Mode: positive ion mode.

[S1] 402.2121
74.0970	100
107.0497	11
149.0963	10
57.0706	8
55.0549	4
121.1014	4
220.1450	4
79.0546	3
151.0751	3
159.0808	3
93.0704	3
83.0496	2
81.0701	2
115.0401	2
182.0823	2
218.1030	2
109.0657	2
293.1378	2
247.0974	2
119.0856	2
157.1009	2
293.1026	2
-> Likely formula C19H31NO8 ([M+H]+, ion C19H32NO8+). (p = 0.86). Retention 5.5 min.
Peaks:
- m/z 149.0963 C10H13O+
- m/z 107.0497 C7H7O+
- m/z 74.0970 C4H12N+
- m/z 57.0706 C4H9+
- m/z 55.0549 C4H7+

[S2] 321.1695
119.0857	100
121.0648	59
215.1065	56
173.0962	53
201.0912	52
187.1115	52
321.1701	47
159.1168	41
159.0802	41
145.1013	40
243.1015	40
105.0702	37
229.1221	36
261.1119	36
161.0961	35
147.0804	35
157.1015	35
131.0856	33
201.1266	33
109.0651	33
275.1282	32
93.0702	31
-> Likely formula C18H24O5 ([M+H]+, ion C18H25O5+). (p = 0.85). Retention 5.5 min.
Peaks:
- m/z 321.1701 precursor
- m/z 275.1282 C16H19O4+ (loss of C2H6O)
- m/z 261.1119 C15H17O4+ (loss of C3H8O)
- m/z 243.1015 C15H15O3+ (loss of C3H10O2)
- m/z 229.1221 C15H17O2+ (loss of C3H8O3)
- m/z 215.1065 C14H15O2+
- m/z 201.0912 C13H13O2+
- m/z 187.1115 C13H15O+
- m/z 173.0962 C12H13O+
- m/z 161.0961 C11H13O+
- m/z 159.1168 C12H15+
- m/z 159.0802 C11H11O+
- m/z 157.1015 C12H13+
- m/z 147.0804 C10H11O+
- m/z 145.1013 C11H13+
- m/z 131.0856 C10H11+
- m/z 121.0648 C8H9O+
- m/z 119.0857 C9H11+
- m/z 109.0651 C7H9O+
- m/z 105.0702 C8H9+
- m/z 93.0702 C7H9+

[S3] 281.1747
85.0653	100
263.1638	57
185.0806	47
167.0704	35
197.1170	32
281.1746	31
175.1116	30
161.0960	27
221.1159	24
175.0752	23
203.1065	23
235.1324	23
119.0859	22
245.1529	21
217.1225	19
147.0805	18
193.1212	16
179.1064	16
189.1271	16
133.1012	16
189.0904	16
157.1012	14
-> Likely formula C16H24O4 ([M+H]+, ion C16H25O4+). (p = 0.83). Retention 5.0 min.
Peaks:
- m/z 281.1746 precursor
- m/z 217.1225 C14H17O2+ (loss of C2H8O2)
- m/z 203.1065 C13H15O2+ (loss of C3H10O2)
- m/z 197.1170 C11H17O3+ (loss of C5H8O)
- m/z 189.1271 C13H17O+ (loss of C3H8O3)
- m/z 185.0806 C9H13O4+ (loss of C7H12)
- m/z 179.1064 C11H15O2+
- m/z 175.1116 C12H15O+
- m/z 167.0704 C9H11O3+
- m/z 161.0960 C11H13O+
- m/z 147.0805 C10H11O+
- m/z 133.1012 C10H13+
- m/z 119.0859 C9H11+
- m/z 85.0653 C5H9O+

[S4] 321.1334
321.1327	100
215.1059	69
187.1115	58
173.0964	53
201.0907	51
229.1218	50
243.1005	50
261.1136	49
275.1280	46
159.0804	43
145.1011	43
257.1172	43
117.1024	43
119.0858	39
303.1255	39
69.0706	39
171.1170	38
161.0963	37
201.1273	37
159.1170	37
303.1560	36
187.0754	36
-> Composition C17H21O6+; not identified further. (p = 1.00). Retention 5.0 min.
Peaks:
- m/z 321.1327 precursor
- m/z 275.1280 C16H19O4+ (loss of CH2O2)
- m/z 261.1136 C15H17O4+ (loss of C2H4O2)
- m/z 257.1172 C16H17O3+ (loss of CH2O2 + H2O)
- m/z 201.1273 C14H17O+
- m/z 201.0907 C13H13O2+
- m/z 187.1115 C13H15O+
- m/z 187.0754 C12H11O2+
- m/z 173.0964 C12H13O+
- m/z 171.1170 C13H15+
- m/z 161.0963 C11H13O+
- m/z 159.1170 C12H15+
- m/z 159.0804 C11H11O+
- m/z 145.1011 C11H13+
- m/z 119.0858 C9H11+
- m/z 69.0706 C5H9+

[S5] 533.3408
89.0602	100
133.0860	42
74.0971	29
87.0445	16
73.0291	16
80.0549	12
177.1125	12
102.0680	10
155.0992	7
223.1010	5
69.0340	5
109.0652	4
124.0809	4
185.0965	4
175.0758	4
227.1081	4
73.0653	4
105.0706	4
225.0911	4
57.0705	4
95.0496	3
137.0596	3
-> Low-mass fragments fit 133.0860 C6H13O3+, 89.0602 C4H9O2+, 87.0445 C4H7O2+, 74.0971 C4H12N+, 73.0291 C3H5O2+. Commonly read as 133.0860 (polyethylene glycol unit), 89.0602 (polyethylene glycol unit), though other structures fit. Retention 5.0 min.

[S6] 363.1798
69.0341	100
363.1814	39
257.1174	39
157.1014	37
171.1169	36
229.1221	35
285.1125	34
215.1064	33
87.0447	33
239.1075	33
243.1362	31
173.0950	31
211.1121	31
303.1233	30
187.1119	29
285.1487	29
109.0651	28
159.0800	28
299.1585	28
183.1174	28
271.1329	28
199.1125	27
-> Likely formula C20H26O6 ([M+H]+, ion C20H27O6+). (p = 0.83). Retention 5.5 min.
Peaks:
- m/z 363.1814 precursor
- m/z 303.1233 C17H19O5+ (loss of C3H8O)
- m/z 285.1487 C18H21O3+ (loss of C2H6O3)
- m/z 285.1125 C17H17O4+ (loss of C3H10O2)
- m/z 271.1329 C17H19O3+ (loss of C3H8O3)
- m/z 257.1174 C16H17O3+
- m/z 229.1221 C15H17O2+
- m/z 215.1064 C14H15O2+
- m/z 211.1121 C15H15O+
- m/z 199.1125 C14H15O+
- m/z 187.1119 C13H15O+
- m/z 183.1174 C14H15+
- m/z 171.1169 C13H15+
- m/z 159.0800 C11H11O+
- m/z 157.1014 C12H13+
- m/z 109.0651 C7H9O+
- m/z 87.0447 C4H7O2+
- m/z 69.0341 C4H5O+

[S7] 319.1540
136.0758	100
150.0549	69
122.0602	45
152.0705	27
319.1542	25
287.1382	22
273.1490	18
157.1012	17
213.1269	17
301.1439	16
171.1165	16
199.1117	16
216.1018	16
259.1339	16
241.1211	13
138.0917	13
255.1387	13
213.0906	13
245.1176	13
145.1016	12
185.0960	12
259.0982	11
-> Composition C18H23O5+; not identified further. This scan alone may not settle the call. Retention 5.5 min.

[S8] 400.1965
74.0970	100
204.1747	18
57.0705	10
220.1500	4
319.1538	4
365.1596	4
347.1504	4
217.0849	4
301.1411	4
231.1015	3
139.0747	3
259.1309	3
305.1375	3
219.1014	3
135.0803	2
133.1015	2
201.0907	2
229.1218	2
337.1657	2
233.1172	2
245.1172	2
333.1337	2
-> Ion formula probably C19H30NO8+. This scan alone may not settle the call. (p = 0.75). Retention 5.4 min.
Peaks:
- m/z 365.1596 C19H25O7+ (loss of H2O + NH3)
- m/z 204.1747 C14H22N+
- m/z 57.0705 C4H9+

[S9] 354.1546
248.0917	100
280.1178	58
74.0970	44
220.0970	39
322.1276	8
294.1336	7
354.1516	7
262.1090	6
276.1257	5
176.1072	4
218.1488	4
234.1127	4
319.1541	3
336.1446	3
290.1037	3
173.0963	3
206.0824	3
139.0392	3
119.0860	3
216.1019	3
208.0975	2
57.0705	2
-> Likely formula C17H23NO7 ([M+H]+, ion C17H24NO7+). (p = 0.86). Retention 5.0 min.
Peaks:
- m/z 354.1516 precursor
- m/z 294.1336 C15H20NO5+ (loss of C2H4O2)
- m/z 280.1178 C14H18NO5+ (loss of C3H6O2)
- m/z 262.1090 C14H16NO4+ (loss of C3H8O3)
- m/z 248.0917 C13H14NO4+
- m/z 220.0970 C12H14NO3+
- m/z 176.1072 C11H14NO+
- m/z 74.0970 C4H12N+

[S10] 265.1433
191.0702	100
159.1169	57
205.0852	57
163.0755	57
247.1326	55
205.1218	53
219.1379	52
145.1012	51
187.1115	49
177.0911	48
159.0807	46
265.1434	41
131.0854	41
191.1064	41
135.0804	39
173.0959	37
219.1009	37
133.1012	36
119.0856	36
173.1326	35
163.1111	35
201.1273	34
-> Likely formula C15H20O4 ([M+H]+, ion C15H21O4+). (p = 0.89). Retention 5.5 min.
Possible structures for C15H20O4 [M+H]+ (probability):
- CC(C(=O)O)=C1CCC2(C)CCC(=O)C(C)C2C1=O: 7%
- C=C1C(=O)OC2CC(C)C3CC(=O)OCC3(C)CC12: 6%
- not listed: 87%
Peaks:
- m/z 265.1434 precursor
- m/z 247.1326 C15H19O3+ (loss of H2O)
- m/z 219.1379 C14H19O2+ (loss of CH2O2)
- m/z 201.1273 C14H17O+ (loss of CH2O2 + H2O)
- m/z 191.1064 C12H15O2+ (loss of C3H6O2)
- m/z 191.0702 C11H11O3+ (loss of C4H10O)
- m/z 187.1115 C13H15O+ (loss of C2H6O3)
- m/z 177.0911 C11H13O2+ (loss of C4H8O2)
- m/z 173.1326 C13H17+ (loss of C2H4O4)
- m/z 173.0959 C12H13O+ (loss of C3H8O3)
- m/z 163.0755 C10H11O2+
- m/z 159.1169 C12H15+
- m/z 159.0807 C11H11O+
- m/z 145.1012 C11H13+
- m/z 135.0804 C9H11O+
- m/z 133.1012 C10H13+
- m/z 131.0854 C10H11+
- m/z 119.0856 C9H11+

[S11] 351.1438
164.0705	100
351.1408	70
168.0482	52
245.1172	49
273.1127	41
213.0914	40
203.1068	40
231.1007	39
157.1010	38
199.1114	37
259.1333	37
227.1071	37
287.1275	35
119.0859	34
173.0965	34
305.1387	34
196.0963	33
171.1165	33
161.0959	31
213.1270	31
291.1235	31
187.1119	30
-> Mass differences fit CH2O2 to 305.1387, C2H4O2 to 291.1235, CH2O2 + H2O to 287.1275. Low-mass fragments fit 119.0859 C9H11+. Retention 5.3 min.

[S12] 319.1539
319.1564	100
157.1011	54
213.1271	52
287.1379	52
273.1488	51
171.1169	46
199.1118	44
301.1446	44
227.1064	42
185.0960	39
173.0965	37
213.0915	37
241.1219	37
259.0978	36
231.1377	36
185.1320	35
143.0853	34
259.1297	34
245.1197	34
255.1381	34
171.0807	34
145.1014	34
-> Likely formula C18H22O5 ([M+H]+, ion C18H23O5+). (p = 0.84). Retention 5.1 min.
Peaks:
- m/z 319.1564 precursor
- m/z 301.1446 C18H21O4+ (loss of H2O)
- m/z 273.1488 C17H21O3+ (loss of CH2O2)
- m/z 259.0978 C15H15O4+ (loss of C3H8O)
- m/z 255.1381 C17H19O2+ (loss of CH2O2 + H2O)
- m/z 231.1377 C15H19O2+ (loss of C3H4O3)
- m/z 227.1064 C15H15O2+ (loss of C3H8O3)
- m/z 213.1271 C15H17O+
- m/z 213.0915 C14H13O2+
- m/z 199.1118 C14H15O+
- m/z 185.1320 C14H17+
- m/z 185.0960 C13H13O+
- m/z 173.0965 C12H13O+
- m/z 171.1169 C13H15+
- m/z 171.0807 C12H11O+
- m/z 157.1011 C12H13+
- m/z 145.1014 C11H13+
- m/z 143.0853 C11H11+

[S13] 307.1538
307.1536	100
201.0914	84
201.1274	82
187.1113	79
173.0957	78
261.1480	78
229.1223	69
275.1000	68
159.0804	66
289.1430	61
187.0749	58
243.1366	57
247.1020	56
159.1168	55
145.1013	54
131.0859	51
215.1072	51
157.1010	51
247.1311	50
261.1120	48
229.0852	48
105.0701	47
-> Likely formula C17H22O5 ([M+H]+, ion C17H23O5+). (p = 0.76). Retention 5.5 min.
Peaks:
- m/z 307.1536 precursor
- m/z 261.1120 C15H17O4+ (loss of C2H6O)
- m/z 229.1223 C15H17O2+ (loss of C2H6O3)
- m/z 215.1072 C14H15O2+ (loss of C3H8O3)
- m/z 201.1274 C14H17O+
- m/z 201.0914 C13H13O2+
- m/z 187.1113 C13H15O+
- m/z 187.0749 C12H11O2+
- m/z 173.0957 C12H13O+
- m/z 159.1168 C12H15+
- m/z 159.0804 C11H11O+
- m/z 157.1010 C12H13+
- m/z 145.1013 C11H13+
- m/z 131.0859 C10H11+
- m/z 105.0701 C8H9+

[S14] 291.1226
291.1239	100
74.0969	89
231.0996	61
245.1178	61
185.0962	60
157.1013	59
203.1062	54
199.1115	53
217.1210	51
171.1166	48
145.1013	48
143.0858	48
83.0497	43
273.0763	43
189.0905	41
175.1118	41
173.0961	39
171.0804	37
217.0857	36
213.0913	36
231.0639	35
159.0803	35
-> Likely formula C16H18O5 ([M+H]+, ion C16H19O5+). (p = 0.86). Retention 5.0 min.
Peaks:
- m/z 291.1239 precursor
- m/z 245.1178 C15H17O3+ (loss of CH2O2)
- m/z 217.0857 C13H13O3+ (loss of C3H6O2)
- m/z 213.0913 C14H13O2+ (loss of C2H6O3)
- m/z 203.1062 C13H15O2+ (loss of C3H4O3)
- m/z 199.1115 C14H15O+ (loss of C2H4O4)
- m/z 189.0905 C12H13O2+
- m/z 185.0962 C13H13O+
- m/z 175.1118 C12H15O+
- m/z 173.0961 C12H13O+
- m/z 171.1166 C13H15+
- m/z 171.0804 C12H11O+
- m/z 159.0803 C11H11O+
- m/z 157.1013 C12H13+
- m/z 145.1013 C11H13+
- m/z 143.0858 C11H11+
- m/z 83.0497 C5H7O+

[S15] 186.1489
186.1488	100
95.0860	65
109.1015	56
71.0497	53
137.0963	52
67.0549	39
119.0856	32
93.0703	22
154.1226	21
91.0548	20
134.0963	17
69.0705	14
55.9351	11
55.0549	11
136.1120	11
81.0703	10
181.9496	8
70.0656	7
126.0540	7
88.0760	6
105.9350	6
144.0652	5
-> Likely formula C10H19NO2 ([M+H]+, ion C10H20NO2+). (p = 0.88). Retention 5.0 min.
Peaks:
- m/z 186.1488 precursor
- m/z 154.1226 C9H16NO+ (loss of CH4O)
- m/z 137.0963 C9H13O+ (loss of CH7NO)
- m/z 136.1120 C9H14N+ (loss of CH6O2)
- m/z 134.0963 C9H12N+ (loss of CH8O2)
- m/z 119.0856 C9H11+ (loss of CH9NO2)
- m/z 109.1015 C8H13+ (loss of C2H7NO2)
- m/z 95.0860 C7H11+ (loss of C3H9NO2)
- m/z 93.0703 C7H9+ (loss of C3H11NO2)
- m/z 91.0548 C7H7+ (loss of C3H13NO2)
- m/z 88.0760 C4H10NO+ (loss of C6H10O)
- m/z 81.0703 C6H9+
- m/z 71.0497 C4H7O+
- m/z 70.0656 C4H8N+
- m/z 69.0705 C5H9+
- m/z 67.0549 C5H7+
- m/z 55.0549 C4H7+

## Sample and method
Source given for the study: environmental samples
Acquired on: Q Exactive HF
Study design: Non-targeted LC-MS/MS of dissolved organic matter from kelp forest seawater (solid phase extracts) and of algal extracts from two sites. Water was sampled at benthos and mid-water positions along a series of numbered positions.
Preparation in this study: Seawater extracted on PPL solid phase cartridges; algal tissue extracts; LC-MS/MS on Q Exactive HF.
Extract: PPL solid phase extraction
Material: seawater dissolved organic matter
Water position: Benthos
Setting: kelp forest site 2
Project: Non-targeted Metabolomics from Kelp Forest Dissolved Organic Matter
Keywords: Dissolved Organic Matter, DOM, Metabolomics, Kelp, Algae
